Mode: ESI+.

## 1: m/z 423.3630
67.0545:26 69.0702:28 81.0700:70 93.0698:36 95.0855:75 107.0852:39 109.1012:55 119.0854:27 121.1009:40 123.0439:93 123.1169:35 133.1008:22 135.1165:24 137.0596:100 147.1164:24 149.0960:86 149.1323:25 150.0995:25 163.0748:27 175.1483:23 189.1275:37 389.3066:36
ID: Fragment formulas: 149.0960 C10H13O+, 95.0855 C7H11+. Ion formula probably C30H47O+. Confidence 0.66. RT 5.0 min.

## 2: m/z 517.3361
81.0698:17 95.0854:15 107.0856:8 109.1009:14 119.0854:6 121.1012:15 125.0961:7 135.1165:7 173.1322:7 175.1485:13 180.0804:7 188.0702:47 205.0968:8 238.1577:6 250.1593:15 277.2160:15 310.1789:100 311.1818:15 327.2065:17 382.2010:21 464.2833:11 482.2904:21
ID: Ion formula probably C23H45N6O7+. The call may need more than this one scan. Confidence 0.55. RT 4.0 min.

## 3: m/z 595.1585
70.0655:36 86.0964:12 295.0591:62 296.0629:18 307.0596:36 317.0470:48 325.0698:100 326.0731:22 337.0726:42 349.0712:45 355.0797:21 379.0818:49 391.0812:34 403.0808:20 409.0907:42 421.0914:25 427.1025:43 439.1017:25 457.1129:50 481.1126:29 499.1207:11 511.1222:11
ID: By mass alone: 86.0964 C5H12N+, 70.0655 C4H8N+. No confident formula. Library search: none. RT 2.1 min.

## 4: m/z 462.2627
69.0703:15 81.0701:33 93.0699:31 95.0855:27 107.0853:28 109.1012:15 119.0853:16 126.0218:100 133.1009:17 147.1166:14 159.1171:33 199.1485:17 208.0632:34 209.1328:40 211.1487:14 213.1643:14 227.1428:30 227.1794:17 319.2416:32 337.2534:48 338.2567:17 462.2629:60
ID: By mass alone: 159.1171 C12H15+, 133.1009 C10H13+, 119.0853 C9H11+, 107.0853 C8H11+, 95.0855 C7H11+, 93.0699 C7H9+, 81.0701 C6H9+, 69.0703 C5H9+. No confident formula. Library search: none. RT 3.4 min.

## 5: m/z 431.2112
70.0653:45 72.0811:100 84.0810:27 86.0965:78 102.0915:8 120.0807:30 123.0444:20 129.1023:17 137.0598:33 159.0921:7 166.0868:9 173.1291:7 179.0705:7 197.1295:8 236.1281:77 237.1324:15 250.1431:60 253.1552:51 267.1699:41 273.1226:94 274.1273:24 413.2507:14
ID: Ion formula probably C18H31N4O8+. The call may need more than this one scan. Confidence 0.65. RT 2.6 min.
Chance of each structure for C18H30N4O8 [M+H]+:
- CC(C)C(NC(=O)C(CCC(=O)O)NC(=O)C1CCCN1C(=O)C(N)CO)C(=O)O (in silico), p=0.10
- not listed, p=0.90

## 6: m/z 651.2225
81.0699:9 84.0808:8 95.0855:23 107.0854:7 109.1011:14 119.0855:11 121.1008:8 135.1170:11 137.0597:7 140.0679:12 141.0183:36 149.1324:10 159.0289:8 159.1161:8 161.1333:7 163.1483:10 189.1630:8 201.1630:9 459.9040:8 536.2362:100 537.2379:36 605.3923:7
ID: By mass alone: 163.1483 C12H19+, 149.1324 C11H17+, 135.1170 C10H15+, 119.0855 C9H11+, 109.1011 C8H13+, 95.0855 C7H11+, 84.0808 C5H10N+, 81.0699 C6H9+. Candidate ion formulas, none certain: C26H39N2O17+ (88% of fragment height). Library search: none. RT 3.5 min.

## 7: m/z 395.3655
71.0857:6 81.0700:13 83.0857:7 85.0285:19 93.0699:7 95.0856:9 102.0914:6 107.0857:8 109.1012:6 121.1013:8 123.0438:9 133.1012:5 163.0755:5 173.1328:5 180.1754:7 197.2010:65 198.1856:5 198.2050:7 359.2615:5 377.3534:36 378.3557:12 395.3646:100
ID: Mass differences fit H2O to 377.3534. Main product ions: 377.3534 C24H45N2O+, 197.2010 C12H25N2+, 85.0285 C4H5O2+, 81.0700 C6H9+. Ion formula probably C24H47N2O2+. Confidence 0.83. RT 5.0 min.

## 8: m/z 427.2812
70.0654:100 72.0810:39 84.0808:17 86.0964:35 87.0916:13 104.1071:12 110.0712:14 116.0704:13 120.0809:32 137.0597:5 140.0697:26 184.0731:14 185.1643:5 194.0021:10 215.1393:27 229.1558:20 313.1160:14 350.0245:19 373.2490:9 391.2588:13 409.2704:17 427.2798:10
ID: Mass differences fit H2O to 409.2704, 2 H2O to 391.2588. Ion formula probably C22H39N2O6+. Confidence 0.56. RT 2.3 min.

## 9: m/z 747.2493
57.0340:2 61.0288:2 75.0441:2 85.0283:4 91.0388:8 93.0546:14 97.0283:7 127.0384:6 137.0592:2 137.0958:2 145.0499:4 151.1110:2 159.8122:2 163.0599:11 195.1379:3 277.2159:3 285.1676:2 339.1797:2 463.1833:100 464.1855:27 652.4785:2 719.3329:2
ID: By mass alone: 93.0546 C3H9O3+, 91.0388 C3H7O3+. Candidate ion formulas, none certain: C36H43O17+ (94% of fragment height); C29H47O22+ (94% of fragment height). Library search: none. RT 3.2 min.

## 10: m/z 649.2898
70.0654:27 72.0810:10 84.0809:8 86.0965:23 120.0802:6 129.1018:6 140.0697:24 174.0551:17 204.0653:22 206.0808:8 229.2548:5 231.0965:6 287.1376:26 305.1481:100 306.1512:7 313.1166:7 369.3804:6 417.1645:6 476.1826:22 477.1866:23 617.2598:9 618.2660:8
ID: Fragments: 305.1481 C16H21N2O4+, 287.1376 C16H19N2O3+, 70.0654 C4H8N+. Ion formula probably C34H41N4O9+. Confidence 0.61. RT 2.8 min.

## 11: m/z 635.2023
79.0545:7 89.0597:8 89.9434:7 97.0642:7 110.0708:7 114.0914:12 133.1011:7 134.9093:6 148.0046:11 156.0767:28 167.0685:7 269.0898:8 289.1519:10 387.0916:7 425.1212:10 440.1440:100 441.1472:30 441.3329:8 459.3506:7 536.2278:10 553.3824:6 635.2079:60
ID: By mass alone: 133.1011 C10H13+, 89.0597 C4H9O2+, 79.0545 C6H7+. No confident formula. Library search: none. RT 3.7 min.

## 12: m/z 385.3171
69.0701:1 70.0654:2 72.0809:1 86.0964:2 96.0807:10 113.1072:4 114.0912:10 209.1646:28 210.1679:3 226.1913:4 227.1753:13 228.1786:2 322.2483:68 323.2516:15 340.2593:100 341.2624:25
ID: Mass differences fit C2H7N to 340.2593. By mass alone: 96.0807 C6H10N+. Candidate ion formulas, none certain: C20H41N4O3+ (78% of fragment height). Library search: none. RT 2.0 min.

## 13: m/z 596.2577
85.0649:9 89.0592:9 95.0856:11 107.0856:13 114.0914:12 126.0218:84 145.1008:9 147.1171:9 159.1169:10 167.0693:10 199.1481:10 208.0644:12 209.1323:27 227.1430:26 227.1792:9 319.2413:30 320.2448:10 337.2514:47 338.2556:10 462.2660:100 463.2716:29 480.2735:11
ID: [M+H]+ of C26H45NO10S2; a weak lead is 3-Sulfocholyltaurine, CC(CCC(=O)NCCS(=O)(=O)O)C1CCC2C3C(O)CC4CC(OS(=O)(=O)O)CCC4(C)C3CC(O)C12C or something close to it. Class: Steroids and steroid derivatives. Confidence 0.52. RT 4.0 min.
Chance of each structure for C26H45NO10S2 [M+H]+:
- 3-Sulfocholyltaurine, CC(CCC(=O)NCCS(=O)(=O)O)C1CCC2C3C(O)CC4CC(OS(=O)(=O)O)CCC4(C)C3CC(O)C12C, p=0.22
- CC(CCC(=O)NCCS(=O)(=O)O)C1CCC2C3C(OS(=O)(=O)O)CC4CC(O)CCC4(C)C3CC(O)C12C, p=0.08
- CC(CCC(=O)NCCS(=O)(=O)O)C1CCC2C3C(OS(=O)(=O)O)C(O)C4CC(O)CCC4(C)C3CCC12C, p=0.03
- not listed, p=0.67

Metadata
Species: Mus musculus
Instrument: Q Exactive
Preparation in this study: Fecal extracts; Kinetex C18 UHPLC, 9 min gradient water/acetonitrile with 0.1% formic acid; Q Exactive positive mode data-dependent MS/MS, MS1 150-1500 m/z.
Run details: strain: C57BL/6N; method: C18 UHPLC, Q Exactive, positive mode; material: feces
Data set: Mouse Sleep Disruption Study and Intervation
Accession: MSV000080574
